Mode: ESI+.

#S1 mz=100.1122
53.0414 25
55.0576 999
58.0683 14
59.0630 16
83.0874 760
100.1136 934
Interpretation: Ion formula probably C6H14N+. This scan alone may not settle the call. Observed at 2.4 min.

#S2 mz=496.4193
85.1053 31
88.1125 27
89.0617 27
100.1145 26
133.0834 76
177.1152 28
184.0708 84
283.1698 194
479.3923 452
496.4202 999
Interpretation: C26H58NO7+; most likely C26H54O7 as [M+NH4]+. No structure assigned. This scan alone may not settle the call. Observed at 2.6 min.
Fragment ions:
  m/z 479.3923 C26H55O7+ (loss of NH3)
  m/z 496.4202 C26H58NO7+ precursor
Chance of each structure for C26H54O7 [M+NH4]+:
  3,6,9,12,15,18-Hexaoxadotriacontan-1-ol, CCCCCCCCCCCCCCOCCOCCOCCOCCOCCOCCO, p=39%
  CCCCCCCCCCCCC(C)OCCOCCOCCOCCOCCOCCO (in silico), p=4%
  not listed, p=57%

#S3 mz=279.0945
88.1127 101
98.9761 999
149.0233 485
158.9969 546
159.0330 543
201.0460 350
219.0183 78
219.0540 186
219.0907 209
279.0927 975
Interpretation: The ion is C18H16OP+. Much of the strong signal is not assigned to this ion. Observed at 2.6 min.

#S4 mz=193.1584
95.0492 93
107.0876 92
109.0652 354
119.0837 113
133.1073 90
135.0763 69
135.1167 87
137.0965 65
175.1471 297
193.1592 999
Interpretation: The ion is C13H21O+. This scan alone may not settle the call. Observed at 2.6 min.
Fragment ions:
  m/z 95.0492 C6H7O+ (loss of C7H14)
  m/z 109.0652 C7H9O+ (loss of C6H12)
  m/z 135.1167 C10H15+ (loss of C3H6O)
  m/z 137.0965 C9H13O+ (loss of C4H8)
  m/z 175.1471 C13H19+ (loss of H2O)
  m/z 193.1592 C13H21O+ precursor
Chance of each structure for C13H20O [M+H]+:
  Ionone, CC(=O)C=CC1C(C)=CCCC1(C)C, p=35%
  pseudoionone, CC(=O)C=CC=C(C)CCC=C(C)C, p=9%
  7-methyl-4-propan-2-yl-1,3,3a,4,5,7a-hexahydroinden-2-one, CC1=CCC(C(C)C)C2CC(=O)CC12, p=3%
  not listed, p=53%

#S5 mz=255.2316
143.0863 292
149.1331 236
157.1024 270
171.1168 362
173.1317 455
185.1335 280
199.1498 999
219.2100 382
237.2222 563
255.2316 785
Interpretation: The ion is C16H31O2+. Observed at 2.1 min.

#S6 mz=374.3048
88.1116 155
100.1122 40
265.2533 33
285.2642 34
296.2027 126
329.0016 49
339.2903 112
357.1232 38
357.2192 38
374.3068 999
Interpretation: Ion formula probably C24H40NO2+. This scan alone may not settle the call. Observed at 2.3 min.
Fragment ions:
  m/z 88.1116 C5H14N+
  m/z 100.1122 C6H14N+
  m/z 265.2533 C18H33O+
  m/z 339.2903 C24H37N+•
  m/z 374.3068 C24H40NO2+ precursor

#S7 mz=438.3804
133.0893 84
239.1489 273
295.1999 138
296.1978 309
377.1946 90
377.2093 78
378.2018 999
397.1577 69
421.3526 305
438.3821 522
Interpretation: C23H52NO6+; most likely C23H48O6 as [M+NH4]+. No structure assigned. Observed at 2.3 min.

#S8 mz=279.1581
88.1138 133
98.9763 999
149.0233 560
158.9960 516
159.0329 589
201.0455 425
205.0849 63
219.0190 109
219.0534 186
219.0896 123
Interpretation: Likely calcium adduct ion: CaC10H27N2O4+. Observed at 2.3 min.

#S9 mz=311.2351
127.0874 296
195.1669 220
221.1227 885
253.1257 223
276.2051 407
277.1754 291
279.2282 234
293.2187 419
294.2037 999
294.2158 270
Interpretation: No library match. No confident formula. Fragments with one fitting formula: 127.0874 C6H11N2O+. Observed at 2.1 min.

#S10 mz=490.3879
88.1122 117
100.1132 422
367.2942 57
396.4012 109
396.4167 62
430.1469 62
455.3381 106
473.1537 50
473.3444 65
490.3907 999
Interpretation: Ion formula probably C30H52NO4+. Observed at 2.4 min.

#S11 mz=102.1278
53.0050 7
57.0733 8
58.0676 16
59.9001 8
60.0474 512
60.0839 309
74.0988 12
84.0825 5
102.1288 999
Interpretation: Ion formula probably C6H16N+. Observed at 2.3 min.

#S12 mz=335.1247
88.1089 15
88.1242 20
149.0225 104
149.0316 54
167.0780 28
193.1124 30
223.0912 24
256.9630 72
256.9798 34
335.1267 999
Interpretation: The ion is C19H20NaO4+. This ion alone may not settle the call. Observed at 2.3 min.

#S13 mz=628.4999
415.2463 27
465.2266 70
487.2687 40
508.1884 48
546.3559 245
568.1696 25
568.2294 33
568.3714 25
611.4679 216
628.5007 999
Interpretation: The ion is C32H70NO10+. This scan alone may not settle the call. Observed at 2.4 min.

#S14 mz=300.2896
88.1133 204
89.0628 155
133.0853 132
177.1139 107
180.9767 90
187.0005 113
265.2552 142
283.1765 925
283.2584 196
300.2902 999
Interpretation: The ion is C18H38NO2+. This scan alone may not settle the call. Observed at 2.4 min.

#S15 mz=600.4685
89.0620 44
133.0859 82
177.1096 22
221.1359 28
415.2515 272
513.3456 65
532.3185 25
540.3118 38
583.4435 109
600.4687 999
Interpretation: Ion formula probably C30H66NO10+. This spectrum alone may not be enough to confirm it. Observed at 2.0 min.
Fragment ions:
  m/z 133.0859 C6H13O3+
  m/z 415.2515 C18H39O10+
  m/z 583.4435 C30H63O10+ (loss of NH3)
  m/z 600.4687 C30H66NO10+ precursor
Chance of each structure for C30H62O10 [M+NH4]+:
  Polidocanol, CCCCCCCCCCCCOCCOCCOCCOCCOCCOCCOCCOCCOCCO, p=41%
  not listed, p=59%

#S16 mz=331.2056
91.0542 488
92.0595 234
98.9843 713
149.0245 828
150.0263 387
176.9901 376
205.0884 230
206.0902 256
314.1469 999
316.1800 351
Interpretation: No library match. No confident formula. Fragments with one fitting formula: 91.0542 C7H7+. Commonly read as 91.0542 (benzyl or tropylium), though other structures fit. Observed at 1.9 min.

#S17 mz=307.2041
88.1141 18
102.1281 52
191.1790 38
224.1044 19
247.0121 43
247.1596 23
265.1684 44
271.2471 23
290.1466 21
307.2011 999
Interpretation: Ion formula probably C20H28NaO+. This ion alone may not settle the call. Observed at 2.7 min.

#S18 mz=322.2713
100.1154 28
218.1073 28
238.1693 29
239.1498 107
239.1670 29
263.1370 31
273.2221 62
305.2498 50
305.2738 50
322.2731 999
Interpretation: The ion is C18H37NNaO2+. This ion alone may not settle the call. Observed at 2.3 min.

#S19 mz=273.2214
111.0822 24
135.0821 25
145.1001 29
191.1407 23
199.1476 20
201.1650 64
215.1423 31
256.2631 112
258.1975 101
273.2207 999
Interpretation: Ion formula probably C19H29O+. Observed at 2.5 min.
Fragment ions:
  m/z 145.1001 C11H13+
  m/z 199.1476 C15H19+ (loss of C4H10O)
  m/z 201.1650 C15H21+ (loss of C4H8O)
  m/z 215.1423 C15H19O+ (loss of C4H10)
  m/z 258.1975 C18H26O+•
  m/z 273.2207 C19H29O+ precursor
Chance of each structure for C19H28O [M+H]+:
  CC12CCCC1C1CC=C3C(=O)CCCC3(C)C1CC2, p=15%
  CC1CCC2C1CCC1C2CC=C2CC(=O)CCC21C, p=5%
  not listed, p=80%

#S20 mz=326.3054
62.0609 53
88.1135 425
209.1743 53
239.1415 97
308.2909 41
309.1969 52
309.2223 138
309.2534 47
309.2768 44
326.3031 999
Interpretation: The ion is C20H40NO2+. Observed at 2.5 min.

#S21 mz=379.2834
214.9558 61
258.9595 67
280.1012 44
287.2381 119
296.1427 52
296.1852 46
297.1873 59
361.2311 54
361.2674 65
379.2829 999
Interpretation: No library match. No confident formula. Observed at 2.2 min.

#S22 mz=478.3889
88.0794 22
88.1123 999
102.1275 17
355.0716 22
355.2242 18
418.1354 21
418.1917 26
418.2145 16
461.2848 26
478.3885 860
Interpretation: Ion formula probably C29H52NO4+. This scan alone may not settle the call. Observed at 2.4 min.
Fragment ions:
  m/z 88.1123 C5H14N+
  m/z 478.3885 C29H52NO4+ precursor

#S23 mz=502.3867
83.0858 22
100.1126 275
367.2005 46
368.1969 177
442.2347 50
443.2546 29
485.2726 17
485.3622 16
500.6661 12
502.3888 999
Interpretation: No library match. No confident formula. Fragments with one fitting formula: 100.1126 C6H14N+, 83.0858 C6H11+. Observed at 2.0 min.

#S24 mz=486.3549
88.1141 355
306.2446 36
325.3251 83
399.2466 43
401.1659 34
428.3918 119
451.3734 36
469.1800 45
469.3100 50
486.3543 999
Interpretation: Ion formula probably C28H49NNaO4+. This ion alone may not settle the call. Observed at 2.4 min.

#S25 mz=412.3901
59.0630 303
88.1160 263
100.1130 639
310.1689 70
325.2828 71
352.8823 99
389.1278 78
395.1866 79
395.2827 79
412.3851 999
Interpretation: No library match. No confident formula. Fragments with one fitting formula: 100.1130 C6H14N+. Observed at 2.0 min.

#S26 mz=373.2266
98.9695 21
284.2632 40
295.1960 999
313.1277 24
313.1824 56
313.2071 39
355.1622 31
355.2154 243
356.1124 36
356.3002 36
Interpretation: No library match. Formula candidates: C17H33N4O3S+ (score 0.09, explains 57%). Losses from the precursor: H2O to 355.2154. Observed at 2.2 min.

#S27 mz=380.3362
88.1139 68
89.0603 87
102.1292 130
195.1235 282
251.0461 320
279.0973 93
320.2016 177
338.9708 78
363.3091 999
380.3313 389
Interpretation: [M+NH4]+ of C20H42O5; probably 3,6,9,12-Tetraoxatetracosan-1-ol, CCCCCCCCCCCCOCCOCCOCCOCCO or a near isomer. Observed at 1.9 min.
Fragment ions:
  m/z 195.1235 C8H19O5+
  m/z 363.3091 C20H43O5+ (loss of NH3)
Chance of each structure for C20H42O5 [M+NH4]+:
  3,6,9,12-Tetraoxatetracosan-1-ol, CCCCCCCCCCCCOCCOCCOCCOCCO, p=77%
  2-[2-[2-[2-(3-methylundecoxy)ethoxy]ethoxy]ethoxy]ethanol, CCCCCCCCC(C)CCOCCOCCOCCOCCO, p=3%
  not listed, p=20%

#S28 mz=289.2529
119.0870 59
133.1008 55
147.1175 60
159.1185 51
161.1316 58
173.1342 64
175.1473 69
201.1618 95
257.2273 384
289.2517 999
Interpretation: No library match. Formula candidates: C20H33O+ (score 0.66, explains 39%). Assuming C20H33O+: assigned ions: 257.2273 C19H29+, 175.1473 C13H19+, 161.1316 C12H17+, 147.1175 C11H15+, 133.1008 C10H13+. Losses from the precursor: CH4O to 257.2273. Observed at 2.3 min.

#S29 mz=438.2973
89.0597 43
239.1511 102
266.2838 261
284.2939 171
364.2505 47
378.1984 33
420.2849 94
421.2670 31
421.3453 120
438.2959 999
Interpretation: Likely the lipid LPE O-16:1 (C21H44NO6P, [M+H]+). Observed at 2.0 min.
Fragment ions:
  m/z 239.1511 C13H21NO3+•
  m/z 266.2838 C18H36N+
  m/z 284.2939 C18H38NO+
  m/z 420.2849 C21H43NO5P+ (loss of H2O)
  m/z 438.2959 C21H45NO6P+ precursor

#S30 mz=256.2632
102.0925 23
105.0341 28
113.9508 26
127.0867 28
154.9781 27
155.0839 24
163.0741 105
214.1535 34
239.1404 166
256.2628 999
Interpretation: Ion formula probably C16H34NO+. Observed at 2.5 min.

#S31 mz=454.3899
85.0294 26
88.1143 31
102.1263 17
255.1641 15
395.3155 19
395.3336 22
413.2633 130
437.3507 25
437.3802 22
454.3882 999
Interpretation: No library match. No confident formula. Losses from the precursor: C3H9N to 395.3155. Fragments with one fitting formula: 85.0294 C4H5O2+. Observed at 2.6 min.

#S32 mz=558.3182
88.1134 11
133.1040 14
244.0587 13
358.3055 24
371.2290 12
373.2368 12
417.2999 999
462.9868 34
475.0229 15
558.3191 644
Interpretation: Ion formula probably C28H49NO8P+. Observed at 1.9 min.
Fragment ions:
  m/z 417.2999 C26H41O4+
  m/z 558.3191 C28H49NO8P+ precursor

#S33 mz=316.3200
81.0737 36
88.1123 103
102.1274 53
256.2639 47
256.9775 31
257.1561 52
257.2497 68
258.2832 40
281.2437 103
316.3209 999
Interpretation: Ion formula probably C19H42NO2+. Observed at 2.6 min.

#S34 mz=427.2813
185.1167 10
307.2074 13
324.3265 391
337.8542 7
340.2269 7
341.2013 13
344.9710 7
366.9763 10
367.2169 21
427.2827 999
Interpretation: The ion is C25H40NaO4+. This ion alone may not settle the call. Observed at 2.3 min.

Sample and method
Organism or sample type: Mus musculus
Genotype: db/db
Enos background: +/+
Material: retina
Health: diabetic
Title: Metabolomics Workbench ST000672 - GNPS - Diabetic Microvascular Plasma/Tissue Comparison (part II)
